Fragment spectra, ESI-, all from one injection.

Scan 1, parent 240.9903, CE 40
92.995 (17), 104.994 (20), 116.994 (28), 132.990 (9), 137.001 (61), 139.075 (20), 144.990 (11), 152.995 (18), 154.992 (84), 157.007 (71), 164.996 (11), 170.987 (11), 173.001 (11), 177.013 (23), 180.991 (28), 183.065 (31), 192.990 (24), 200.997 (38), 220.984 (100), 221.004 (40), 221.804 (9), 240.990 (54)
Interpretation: Tentative composition C8H2F5O3-. The spectrum may be mixed. Eluted at 5.7 min.
Assigned peaks: 92.995: C3F3- | 104.994: C4F3- | 116.994: C5F3- | 132.990: C5F3O- | 137.001: C5HF4- | 154.992: C5F5- (C3H2O3 lost) | 157.007: C5H2F5- (C3O3 lost) | 170.987: C5F5O- (C3H2O2 lost) | 192.990: C7HF4O2- (CHFO lost) | 220.984: C8HF4O3- (HF lost) | 240.990: C8H2F5O3- (precursor)

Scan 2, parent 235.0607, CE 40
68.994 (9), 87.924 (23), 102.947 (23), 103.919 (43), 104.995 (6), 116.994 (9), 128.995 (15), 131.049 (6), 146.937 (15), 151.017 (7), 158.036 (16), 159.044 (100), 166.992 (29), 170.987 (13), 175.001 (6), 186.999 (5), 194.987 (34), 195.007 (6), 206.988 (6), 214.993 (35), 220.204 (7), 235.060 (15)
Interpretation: Composition C12H11O5-; not identified further. Some main peaks are unassigned, so the spectrum may be mixed. The spectrum may be mixed. Eluted at 5.7 min.

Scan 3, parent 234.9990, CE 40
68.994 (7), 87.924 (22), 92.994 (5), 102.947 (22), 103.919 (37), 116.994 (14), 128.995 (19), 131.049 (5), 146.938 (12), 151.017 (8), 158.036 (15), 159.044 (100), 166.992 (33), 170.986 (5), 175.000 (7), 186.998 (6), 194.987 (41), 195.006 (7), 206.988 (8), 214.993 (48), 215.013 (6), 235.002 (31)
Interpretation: Composition C7H2F7O-; not identified further. Another ion of the same compound would help confirm this. Some main peaks are unassigned, so the spectrum may be mixed. The spectrum may be mixed. Eluted at 5.7 min.

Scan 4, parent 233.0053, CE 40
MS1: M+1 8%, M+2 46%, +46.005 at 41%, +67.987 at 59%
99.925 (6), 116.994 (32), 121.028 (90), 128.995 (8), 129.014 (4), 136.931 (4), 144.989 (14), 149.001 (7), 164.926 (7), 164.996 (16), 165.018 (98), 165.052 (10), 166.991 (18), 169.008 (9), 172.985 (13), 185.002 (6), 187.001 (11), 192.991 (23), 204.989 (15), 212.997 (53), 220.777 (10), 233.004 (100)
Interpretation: Neutral losses: CH2O2 to 187.001, C2H4O2 to 172.985. Eluted at 5.7 min.

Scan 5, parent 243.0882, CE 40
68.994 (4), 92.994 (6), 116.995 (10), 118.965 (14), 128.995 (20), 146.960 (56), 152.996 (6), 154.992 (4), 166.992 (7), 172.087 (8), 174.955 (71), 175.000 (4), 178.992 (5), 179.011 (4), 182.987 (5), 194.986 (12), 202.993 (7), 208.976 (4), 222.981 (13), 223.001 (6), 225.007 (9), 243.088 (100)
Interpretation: Tentative composition C12H11N4O2-. Some main peaks are unassigned, so the spectrum may be mixed. The spectrum may be mixed. Eluted at 5.7 min.

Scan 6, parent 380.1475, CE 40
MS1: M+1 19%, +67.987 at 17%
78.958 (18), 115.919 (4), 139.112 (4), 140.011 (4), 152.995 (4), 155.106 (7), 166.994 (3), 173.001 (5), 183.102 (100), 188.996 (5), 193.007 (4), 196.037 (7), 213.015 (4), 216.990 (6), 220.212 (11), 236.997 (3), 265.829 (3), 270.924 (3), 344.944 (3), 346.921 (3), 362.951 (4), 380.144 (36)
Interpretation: Ranked ion formulas (unconfirmed): C15H27NO8P- (score 0.47, explains 68%). Eluted at 5.7 min.

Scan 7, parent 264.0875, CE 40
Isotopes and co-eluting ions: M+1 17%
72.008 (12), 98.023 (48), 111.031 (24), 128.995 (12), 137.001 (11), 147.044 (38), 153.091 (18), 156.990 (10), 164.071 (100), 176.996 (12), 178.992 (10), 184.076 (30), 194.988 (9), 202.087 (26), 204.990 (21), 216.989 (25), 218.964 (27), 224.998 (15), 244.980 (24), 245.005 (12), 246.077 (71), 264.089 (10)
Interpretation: Tentatively N-succinyl-phenylalanine, O=C(O)CCC(=O)NC(Cc1ccccc1)C(=O)O or a related isomer (C13H15NO5, [M-H]-). Likely class: Carboxylic acids and derivatives. Eluted at 5.7 min.
Ranked candidates for C13H15NO5 [M-H]-: N-succinyl-phenylalanine, O=C(O)CCC(=O)NC(Cc1ccccc1)C(=O)O (29%) | something else (71%)
Assigned peaks: 72.008: C2H2NO2- | 98.023: C4H4NO2- | 111.031: C5H5NO2-• | 147.044: C9H7O2- | 164.071: C9H10NO2- | 184.076: C12H10NO- (CH4O4 lost) | 202.087: C12H12NO2- (CH2O3 lost) | 246.077: C13H12NO4- (H2O lost) | 264.089: C13H14NO5- (precursor)

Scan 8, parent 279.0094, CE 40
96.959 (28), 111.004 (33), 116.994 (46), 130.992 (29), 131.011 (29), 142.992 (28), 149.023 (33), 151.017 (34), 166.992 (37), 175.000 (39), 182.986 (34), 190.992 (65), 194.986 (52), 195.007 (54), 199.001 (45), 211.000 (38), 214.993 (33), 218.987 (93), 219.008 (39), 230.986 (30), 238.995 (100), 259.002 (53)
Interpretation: Neutral losses: HF to 259.002, C2H4O2 to 218.987, CH2O2 + H2O to 214.993. The spectrum may be mixed. Eluted at 5.7 min.

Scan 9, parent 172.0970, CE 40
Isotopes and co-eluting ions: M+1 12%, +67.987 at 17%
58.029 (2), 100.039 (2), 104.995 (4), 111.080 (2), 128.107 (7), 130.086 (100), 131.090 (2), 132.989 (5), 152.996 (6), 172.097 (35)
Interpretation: Tentatively N-acetyl-l-leucine, CC(=O)NC(CC(C)C)C(=O)O or a related isomer (C8H15NO3, [M-H]-). Likely class: Carboxylic acids and derivatives. Eluted at 5.7 min.
Ranked candidates for C8H15NO3 [M-H]-: N-acetyl-l-leucine, CC(=O)NC(CC(C)C)C(=O)O (51%) | N-Acetyl-allo-isoleucine, CCC(C)C(NC(C)=O)C(=O)O (19%) | something else (30%)
Assigned peaks: 128.107: C7H14NO- (CO2 lost) | 130.086: C6H12NO2- (C2H2O lost) | 172.097: C8H14NO3- (precursor)

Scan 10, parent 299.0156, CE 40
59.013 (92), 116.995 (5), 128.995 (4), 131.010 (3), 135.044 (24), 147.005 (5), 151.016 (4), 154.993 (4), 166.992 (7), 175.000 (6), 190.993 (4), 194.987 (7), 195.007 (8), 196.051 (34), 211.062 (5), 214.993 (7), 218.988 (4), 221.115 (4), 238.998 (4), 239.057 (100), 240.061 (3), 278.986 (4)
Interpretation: Composition C8H6F7O4-; not identified further. Another ion of the same compound would help confirm this. The spectrum may be mixed. Eluted at 5.7 min.

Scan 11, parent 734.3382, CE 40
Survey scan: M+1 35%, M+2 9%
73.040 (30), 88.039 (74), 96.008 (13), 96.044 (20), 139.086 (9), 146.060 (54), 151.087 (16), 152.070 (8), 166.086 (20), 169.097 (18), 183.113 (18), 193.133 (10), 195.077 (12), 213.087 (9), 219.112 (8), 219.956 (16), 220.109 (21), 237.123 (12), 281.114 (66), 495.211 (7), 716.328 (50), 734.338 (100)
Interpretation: Neutral losses: H2O to 716.328. Eluted at 5.6 min.

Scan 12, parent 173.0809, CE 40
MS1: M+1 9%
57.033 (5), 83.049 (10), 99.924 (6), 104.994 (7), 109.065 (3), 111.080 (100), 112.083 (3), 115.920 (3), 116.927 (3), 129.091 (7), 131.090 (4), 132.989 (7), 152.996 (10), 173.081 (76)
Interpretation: Likely Suberic acid, O=C(O)CCCCCCC(=O)O (C8H14O4, [M-H]-). Likely class: Fatty Acyls. A better scan would help confirm this. Eluted at 5.7 min.
Ranked candidates for C8H14O4 [M-H]-: Suberic acid, O=C(O)CCCCCCC(=O)O (74%) | something else (26%)
Assigned peaks: 57.033: C3H5O- | 83.049: C5H7O- (C3H6O3 lost) | 111.080: C7H11O- (CH2O3 lost) | 129.091: C7H13O2- (CO2 lost) | 173.081: C8H13O4- (precursor)

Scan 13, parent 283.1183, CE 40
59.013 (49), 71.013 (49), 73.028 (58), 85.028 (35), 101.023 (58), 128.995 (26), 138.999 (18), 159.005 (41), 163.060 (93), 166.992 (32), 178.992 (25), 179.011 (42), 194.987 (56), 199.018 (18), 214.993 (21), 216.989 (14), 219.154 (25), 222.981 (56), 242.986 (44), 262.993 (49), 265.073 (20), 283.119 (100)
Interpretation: Tentative composition C14H19O6-. The spectrum may be mixed. Eluted at 5.7 min.

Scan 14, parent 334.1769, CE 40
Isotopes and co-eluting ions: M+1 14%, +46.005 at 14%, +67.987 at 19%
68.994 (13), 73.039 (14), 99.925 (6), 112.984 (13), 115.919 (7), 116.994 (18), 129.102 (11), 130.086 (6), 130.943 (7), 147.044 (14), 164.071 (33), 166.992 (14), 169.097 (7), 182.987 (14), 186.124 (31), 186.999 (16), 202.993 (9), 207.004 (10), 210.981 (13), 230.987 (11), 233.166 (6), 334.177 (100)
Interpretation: Composition C17H24N3O4-; not identified further. Eluted at 5.7 min.

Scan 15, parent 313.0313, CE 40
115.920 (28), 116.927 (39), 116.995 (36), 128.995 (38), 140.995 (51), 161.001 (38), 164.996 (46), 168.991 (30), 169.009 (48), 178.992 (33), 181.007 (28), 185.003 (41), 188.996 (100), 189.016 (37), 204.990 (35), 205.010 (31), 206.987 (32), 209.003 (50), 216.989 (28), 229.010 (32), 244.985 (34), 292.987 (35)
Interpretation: Tentative composition C9H8F7O4-. Another ion of the same compound would help confirm this. The spectrum may be mixed. Eluted at 5.7 min.
Assigned peaks: 116.995: C5F3- | 189.016: C5H5F4O3- | 204.990: C6F7- | 205.010: C6H3F6O- | 216.989: C7F7- (C2H8O4 lost) | 244.985: C8F7O- (CH8O3 lost)

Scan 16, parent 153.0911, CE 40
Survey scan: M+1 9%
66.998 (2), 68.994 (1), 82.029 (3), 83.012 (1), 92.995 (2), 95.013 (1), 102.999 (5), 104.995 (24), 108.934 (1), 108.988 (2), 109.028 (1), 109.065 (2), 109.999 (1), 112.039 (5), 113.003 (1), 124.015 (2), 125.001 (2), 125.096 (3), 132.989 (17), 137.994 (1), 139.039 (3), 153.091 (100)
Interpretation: Likely formula C9H14O2 ([M-H]-, ion C9H13O2-). Eluted at 5.7 min.

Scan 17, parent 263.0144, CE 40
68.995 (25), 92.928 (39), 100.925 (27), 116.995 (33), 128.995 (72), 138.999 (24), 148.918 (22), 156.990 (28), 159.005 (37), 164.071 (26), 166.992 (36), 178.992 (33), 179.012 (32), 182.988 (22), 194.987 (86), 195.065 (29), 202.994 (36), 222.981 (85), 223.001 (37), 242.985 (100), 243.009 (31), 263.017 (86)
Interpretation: Neutral losses: HF to 243.009, C2H4O2 to 202.994. The spectrum may be mixed. Eluted at 5.7 min.

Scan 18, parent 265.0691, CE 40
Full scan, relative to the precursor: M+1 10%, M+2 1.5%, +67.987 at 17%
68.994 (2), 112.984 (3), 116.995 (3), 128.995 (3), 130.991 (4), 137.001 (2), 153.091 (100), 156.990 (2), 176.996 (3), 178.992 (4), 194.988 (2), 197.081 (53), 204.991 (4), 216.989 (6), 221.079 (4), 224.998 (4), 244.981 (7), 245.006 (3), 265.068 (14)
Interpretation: Likely formula C10H14O4 ([M-H+HCOONa]-, ion C11H14NaO6-). Another ion of the same compound would help confirm this. Eluted at 5.7 min.
Assigned peaks: 153.091: C9H13O2- | 197.081: C10H13O4- (CHNaO2 lost) | 265.068: C11H14NaO6- (precursor)

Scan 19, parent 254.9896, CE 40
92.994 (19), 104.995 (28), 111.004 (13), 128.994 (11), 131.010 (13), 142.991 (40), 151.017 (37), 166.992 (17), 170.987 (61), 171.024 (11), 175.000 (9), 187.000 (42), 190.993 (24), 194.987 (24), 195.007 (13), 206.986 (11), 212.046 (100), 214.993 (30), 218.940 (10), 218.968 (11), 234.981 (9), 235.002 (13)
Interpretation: Tentative composition C6H2F7O3-. A better scan would help confirm this. The spectrum may be mixed. Eluted at 5.6 min.
Assigned peaks: 92.994: C3F3- | 104.995: C4F3- | 131.010: C6H2F3- | 142.991: C4F5- | 190.993: C5HF6O- (CHFO2 lost) | 194.987: C4HF6O2- (C2HFO lost) | 206.986: C5HF6O2- (CHFO lost) | 234.981: C6HF6O3- (HF lost)

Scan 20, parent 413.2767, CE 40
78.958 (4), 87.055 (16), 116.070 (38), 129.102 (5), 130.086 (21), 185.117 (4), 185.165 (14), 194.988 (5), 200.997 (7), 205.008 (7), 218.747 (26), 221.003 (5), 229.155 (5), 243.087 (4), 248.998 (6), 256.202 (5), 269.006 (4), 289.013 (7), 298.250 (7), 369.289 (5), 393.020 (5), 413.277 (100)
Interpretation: Tentative composition C20H37N4O5-. The spectrum may be mixed. Eluted at 5.7 min.
Assigned peaks: 87.055: C3H7N2O- | 116.070: C5H10NO2- | 129.102: C6H13N2O- | 130.086: C6H12NO2- | 185.117: C10H17O3- | 185.165: C10H21N2O- | 229.155: C11H21N2O3- | 256.202: C13H26N3O2- | 413.277: C20H37N4O5- (precursor)

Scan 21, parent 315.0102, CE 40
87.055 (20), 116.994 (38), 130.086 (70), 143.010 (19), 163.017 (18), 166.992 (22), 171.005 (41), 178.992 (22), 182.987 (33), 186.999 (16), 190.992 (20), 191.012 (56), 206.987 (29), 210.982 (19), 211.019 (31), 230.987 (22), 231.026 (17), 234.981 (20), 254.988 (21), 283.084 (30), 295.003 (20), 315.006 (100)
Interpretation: Unassigned. The spectrum may be mixed. Eluted at 5.7 min.

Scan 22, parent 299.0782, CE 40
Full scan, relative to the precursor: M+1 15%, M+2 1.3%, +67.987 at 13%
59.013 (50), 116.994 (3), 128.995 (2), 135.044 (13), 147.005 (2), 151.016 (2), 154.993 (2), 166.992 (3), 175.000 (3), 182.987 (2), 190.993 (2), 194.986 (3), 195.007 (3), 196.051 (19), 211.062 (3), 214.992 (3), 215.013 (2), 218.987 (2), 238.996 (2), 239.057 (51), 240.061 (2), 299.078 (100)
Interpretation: Tentative composition C14H11N4O4-. Eluted at 5.7 min.
Assigned peaks: 59.013: C2H3O2- | 116.994: C2HN2O4- | 128.995: C3HN2O4- | 135.044: C8H7O2- | 196.051: C11H6N3O- | 211.062: C11H7N4O- (C3H4O3 lost) | 239.057: C12H7N4O2- (C2H4O2 lost) | 299.078: C14H11N4O4- (precursor)

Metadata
Source: Edwardsiella tarda
Mass spectrometer: Agilent 6470A
Treatment: control (no arginine)
Medium: M9 minimal medium
Material: Bacterial cells
Time: 5 h
Strain: ATCC 15947
Sample metadata: sample source: Wild-type
Title: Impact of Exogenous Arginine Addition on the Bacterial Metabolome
